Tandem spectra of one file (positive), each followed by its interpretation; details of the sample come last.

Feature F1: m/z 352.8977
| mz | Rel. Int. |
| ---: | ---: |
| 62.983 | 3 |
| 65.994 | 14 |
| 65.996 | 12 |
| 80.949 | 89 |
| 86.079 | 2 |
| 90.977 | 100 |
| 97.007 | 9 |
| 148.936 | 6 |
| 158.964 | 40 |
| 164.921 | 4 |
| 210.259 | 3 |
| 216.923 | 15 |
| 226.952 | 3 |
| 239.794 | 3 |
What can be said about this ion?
Likely inorganic or metal-containing ion. Estimated probability 0.80. It comes off at 8.7 min. Energy setting: 27.5.

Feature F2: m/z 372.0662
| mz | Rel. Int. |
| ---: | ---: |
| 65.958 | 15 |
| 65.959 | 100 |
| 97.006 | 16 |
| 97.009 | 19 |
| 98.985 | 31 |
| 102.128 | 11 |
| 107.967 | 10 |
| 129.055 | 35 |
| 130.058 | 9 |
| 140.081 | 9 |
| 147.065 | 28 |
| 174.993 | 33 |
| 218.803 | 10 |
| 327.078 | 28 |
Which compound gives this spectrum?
Small ions: 147.065 C6H11O4+, 129.055 C6H9O3+, 102.128 C6H16N+. Formula: undetermined. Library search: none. The spectrum may be mixed. It comes off at 8.7 min. Energy setting: 27.5.

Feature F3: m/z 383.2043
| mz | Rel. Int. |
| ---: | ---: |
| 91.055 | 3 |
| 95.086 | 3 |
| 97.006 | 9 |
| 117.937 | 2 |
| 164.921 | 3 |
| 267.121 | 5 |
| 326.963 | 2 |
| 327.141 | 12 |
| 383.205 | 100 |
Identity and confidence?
The ion is C18H32NaO7+. It comes off at 8.7 min. Energy setting: 27.5.

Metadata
Sample origin: Homo sapiens
Mass spectrometer: Thermo Q Exactive Orbitrap
Preparation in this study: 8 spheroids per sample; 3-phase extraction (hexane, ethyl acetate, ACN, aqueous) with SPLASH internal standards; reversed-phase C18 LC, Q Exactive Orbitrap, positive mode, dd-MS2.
Sample metadata: extract: ACN phase; time: day 19; strain: TERT-hWA; method: ACN phase; reversed phase C18; positive mode; treatment: adipogenic differentiation cocktail; material: Adipocyte spheroids
Title: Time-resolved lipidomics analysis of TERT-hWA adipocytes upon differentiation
